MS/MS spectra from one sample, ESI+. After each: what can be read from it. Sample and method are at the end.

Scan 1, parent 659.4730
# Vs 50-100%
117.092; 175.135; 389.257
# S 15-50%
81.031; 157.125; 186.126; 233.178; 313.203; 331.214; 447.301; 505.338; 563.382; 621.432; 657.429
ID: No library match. Formula: undetermined. Low-mass fragments fit 117.092 C6H13O2+. Retention 529 s.

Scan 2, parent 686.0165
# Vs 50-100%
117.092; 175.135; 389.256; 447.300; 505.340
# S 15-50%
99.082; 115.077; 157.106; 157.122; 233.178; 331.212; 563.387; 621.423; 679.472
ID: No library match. Formula: undetermined. Low-mass fragments fit 99.082 C6H11O+. Retention 543 s.

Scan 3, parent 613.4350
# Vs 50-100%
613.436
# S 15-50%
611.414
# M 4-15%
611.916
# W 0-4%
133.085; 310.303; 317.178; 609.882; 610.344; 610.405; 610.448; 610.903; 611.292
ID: Best ion formula, uncertain: C32H62NaO9+. Another ion of the same compound would help confirm this. Retention 514 s.

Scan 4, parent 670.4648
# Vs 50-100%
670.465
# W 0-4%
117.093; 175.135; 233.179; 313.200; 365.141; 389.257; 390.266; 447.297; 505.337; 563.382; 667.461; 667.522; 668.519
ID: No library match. Formula: undetermined. Low-mass fragments fit 117.093 C6H13O2+. Retention 528 s.

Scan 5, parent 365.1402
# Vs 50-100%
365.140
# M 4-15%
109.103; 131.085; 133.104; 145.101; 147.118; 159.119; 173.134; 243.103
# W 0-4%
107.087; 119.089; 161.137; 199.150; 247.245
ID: Best ion formula, uncertain: C22H21O5+. Retention 525 s.

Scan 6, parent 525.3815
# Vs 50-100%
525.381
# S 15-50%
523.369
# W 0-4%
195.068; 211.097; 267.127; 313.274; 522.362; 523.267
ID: Best ion formula, uncertain: C28H54NaO7+. This scan alone may not settle the call. Retention 516 s.

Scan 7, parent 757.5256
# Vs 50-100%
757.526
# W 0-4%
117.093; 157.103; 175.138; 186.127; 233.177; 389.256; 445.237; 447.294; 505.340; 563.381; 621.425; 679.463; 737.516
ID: Best ion formula, uncertain: C42H75N2NaO6P+. Another ion of the same compound would help confirm this. Retention 563 s.
Peak assignments: 117.093: C6H13O2+ | 447.294: C20H45N2NaO5P+ | 757.526: C42H75N2NaO6P+ precursor

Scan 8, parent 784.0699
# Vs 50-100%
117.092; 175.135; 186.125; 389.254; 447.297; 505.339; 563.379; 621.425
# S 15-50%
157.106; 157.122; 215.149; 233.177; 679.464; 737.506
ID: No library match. Formula: undetermined. Low-mass fragments fit 117.092 C6H13O2+. Retention 579 s.

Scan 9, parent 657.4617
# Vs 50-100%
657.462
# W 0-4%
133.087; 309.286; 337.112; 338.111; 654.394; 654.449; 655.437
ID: Best ion formula, uncertain: C34H66NaO10+. This scan alone may not settle the call. Retention 513 s.

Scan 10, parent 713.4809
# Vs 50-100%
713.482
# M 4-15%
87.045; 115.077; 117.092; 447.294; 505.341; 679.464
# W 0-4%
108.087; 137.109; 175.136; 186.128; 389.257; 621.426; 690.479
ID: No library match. Formula: undetermined. Low-mass fragments fit 137.109 C8H13N2+, 117.092 C6H13O2+, 115.077 C6H11O2+, 87.045 C4H7O2+. Retention 563 s.

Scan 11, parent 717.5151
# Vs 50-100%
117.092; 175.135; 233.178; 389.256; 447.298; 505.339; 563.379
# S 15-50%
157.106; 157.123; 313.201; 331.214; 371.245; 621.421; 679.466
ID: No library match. Formula: undetermined. Retention 553 s.

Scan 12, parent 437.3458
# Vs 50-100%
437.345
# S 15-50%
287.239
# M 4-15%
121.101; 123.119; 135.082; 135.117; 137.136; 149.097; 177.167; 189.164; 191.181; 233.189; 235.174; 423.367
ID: Ion formula C30H45O2+; adduct and structure open. This scan alone may not settle the call. Retention 536 s.
Chance of each structure for C30H44O2 [M+H]+: CC1CCC2(C)CCC3(C)C(=CC(=O)C4C5(C)C=CC(=O)C(C)(C)C5CCC43C)C2C1C (in silico) (0.08) | CC1(C)CCC2(C)CCC3(C)C(=CC(=O)C4C5(C)C=CC(=O)C(C)(C)C5CCC43C)C2C1 (in silico) (0.05) | not listed (0.87)
Peak assignments: 121.101: C9H13+ | 135.082: C9H11O+ | 135.117: C10H15+ | 149.097: C10H13O+ | 189.164: C14H21+ | 191.181: C14H23+ | 233.189: C16H25O+ | 287.239: C20H31O+ | 437.345: C30H45O2+ precursor

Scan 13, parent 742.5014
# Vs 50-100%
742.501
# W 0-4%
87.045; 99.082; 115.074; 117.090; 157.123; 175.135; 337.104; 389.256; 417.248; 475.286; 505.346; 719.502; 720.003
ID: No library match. Formula: undetermined. Low-mass fragments fit 99.082 C6H11O+, 87.045 C4H7O2+. Retention 574 s.

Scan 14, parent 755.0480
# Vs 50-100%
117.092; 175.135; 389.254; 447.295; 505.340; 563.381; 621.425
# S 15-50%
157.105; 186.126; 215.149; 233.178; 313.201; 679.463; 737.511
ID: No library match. Formula: undetermined. Retention 567 s.

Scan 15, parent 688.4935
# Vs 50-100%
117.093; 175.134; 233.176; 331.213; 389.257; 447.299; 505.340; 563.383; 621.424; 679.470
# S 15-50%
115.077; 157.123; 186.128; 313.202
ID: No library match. Formula: undetermined. Retention 545 s.

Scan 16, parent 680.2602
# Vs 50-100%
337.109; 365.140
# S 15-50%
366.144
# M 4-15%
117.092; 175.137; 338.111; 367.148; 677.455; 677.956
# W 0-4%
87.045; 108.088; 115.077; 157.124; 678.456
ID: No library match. Candidate ion formulas, none certain: C32H42NO15+ 0.10. Retention 546 s.

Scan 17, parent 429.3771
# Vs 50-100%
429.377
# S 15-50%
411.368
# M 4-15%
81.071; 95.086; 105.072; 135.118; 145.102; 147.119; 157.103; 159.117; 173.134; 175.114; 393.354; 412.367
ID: C29H49O2+; most likely C29H48O2 as [M+H]+. No structure assigned. Retention 566 s.
Chance of each structure for C29H48O2 [M+H]+: CCC(CCC(C)C1CCC2C3C(=O)C=C4CC(O)CCC4(C)C3CCC12C)C(C)C (0.23) | Stigmastane-3,6-dione, CCC(CCC(C)C1CCC2C3CC(=O)C4CC(=O)CCC4(C)C3CCC12C)C(C)C (0.06) | CCC(CCC(C)C1CCC2C3C(C=O)=C4CC(O)CCC4(C)C3CCC12C)C(C)C (0.06) | not listed (0.65)
Peak assignments: 81.071: C6H9+ | 95.086: C7H11+ | 135.118: C10H15+ | 145.102: C11H13+ | 147.119: C11H15+ | 159.117: C12H15+ | 173.134: C13H17+ | 175.114: C12H15O+ | 393.354: C29H45+ loss of 2 H2O | 429.377: C29H49O2+ precursor

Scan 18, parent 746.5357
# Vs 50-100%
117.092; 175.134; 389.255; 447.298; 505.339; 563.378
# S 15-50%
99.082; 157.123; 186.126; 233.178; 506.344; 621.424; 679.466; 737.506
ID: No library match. Formula: undetermined. Low-mass fragments fit 117.092 C6H13O2+, 99.082 C6H11O+. Retention 565 s.

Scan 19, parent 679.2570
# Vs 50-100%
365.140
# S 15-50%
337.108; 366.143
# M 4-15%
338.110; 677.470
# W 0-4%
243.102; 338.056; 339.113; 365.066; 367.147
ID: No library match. Candidate ion formulas, none certain: C40H39O10+ 0.21. Retention 566 s.

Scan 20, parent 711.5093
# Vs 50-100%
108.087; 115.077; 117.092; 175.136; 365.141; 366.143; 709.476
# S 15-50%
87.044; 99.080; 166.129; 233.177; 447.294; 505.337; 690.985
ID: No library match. Formula: undetermined. Low-mass fragments fit 117.092 C6H13O2+, 115.077 C6H11O2+, 87.044 C4H7O2+. Retention 564 s.

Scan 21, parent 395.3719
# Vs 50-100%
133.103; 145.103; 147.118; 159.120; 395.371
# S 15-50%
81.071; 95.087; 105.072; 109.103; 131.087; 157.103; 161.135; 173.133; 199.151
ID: Best ion formula, uncertain: C29H47+. This scan alone may not settle the call. Much of the strong signal is not assigned to this ion. Retention 557 s.

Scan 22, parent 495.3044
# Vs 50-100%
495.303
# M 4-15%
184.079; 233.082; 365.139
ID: Ion formula C29H45NaO3P+; adduct and structure open. Another ion of the same compound would help confirm this. Retention 560 s.

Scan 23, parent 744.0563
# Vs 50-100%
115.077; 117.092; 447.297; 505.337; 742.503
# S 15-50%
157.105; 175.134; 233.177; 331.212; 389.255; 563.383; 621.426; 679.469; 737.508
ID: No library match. Formula: undetermined. Low-mass fragments fit 115.077 C6H11O2+. Retention 571 s.

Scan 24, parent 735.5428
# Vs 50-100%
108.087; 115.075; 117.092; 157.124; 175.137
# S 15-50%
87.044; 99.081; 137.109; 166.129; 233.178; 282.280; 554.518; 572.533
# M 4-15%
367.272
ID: Best ion formula, uncertain: C42H76N2O6P+. This scan alone may not settle the call. Retention 567 s.
Peak assignments: 87.044: C4H7O2+ | 99.081: C6H11O+ | 115.075: C6H11O2+ | 117.092: C6H13O2+ | 157.124: C9H17O2+ | 282.280: C18H36NO+

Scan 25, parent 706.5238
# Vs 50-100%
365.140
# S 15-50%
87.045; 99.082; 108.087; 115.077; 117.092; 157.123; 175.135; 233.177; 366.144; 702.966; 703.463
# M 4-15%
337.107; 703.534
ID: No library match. Formula: undetermined. Low-mass fragments fit 99.082 C6H11O+, 87.045 C4H7O2+. Retention 555 s.

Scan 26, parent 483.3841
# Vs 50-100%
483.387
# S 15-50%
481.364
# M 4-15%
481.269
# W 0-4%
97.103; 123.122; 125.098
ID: Best ion formula, uncertain: C30H52NaO3+. This scan alone may not settle the call. Retention 519 s.

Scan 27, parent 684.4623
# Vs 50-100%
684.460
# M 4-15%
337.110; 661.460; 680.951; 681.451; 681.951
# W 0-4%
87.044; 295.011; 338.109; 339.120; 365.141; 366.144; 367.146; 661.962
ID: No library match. Formula: undetermined. Low-mass fragments fit 87.044 C4H7O2+. Retention 552 s.

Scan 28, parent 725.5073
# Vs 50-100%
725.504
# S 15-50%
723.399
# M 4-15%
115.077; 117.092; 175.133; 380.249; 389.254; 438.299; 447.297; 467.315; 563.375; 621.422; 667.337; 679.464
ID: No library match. Formula: undetermined. Neutral losses: C2H6O to 679.464. Retention 561 s.

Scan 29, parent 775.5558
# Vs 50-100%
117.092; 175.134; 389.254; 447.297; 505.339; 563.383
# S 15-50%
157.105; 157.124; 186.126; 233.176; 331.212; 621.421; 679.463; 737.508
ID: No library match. Formula: undetermined. Low-mass fragments fit 157.124 C9H17O2+, 117.092 C6H13O2+. Retention 578 s.

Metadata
Sample origin: Homo sapiens
Mass spectrometer: maXis
Preparation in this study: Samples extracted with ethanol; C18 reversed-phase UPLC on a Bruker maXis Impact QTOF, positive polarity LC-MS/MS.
Material: feces
Method: C18 RP-UPLC maXis Impact positive mode
Clinical group: healthy late preterm infant
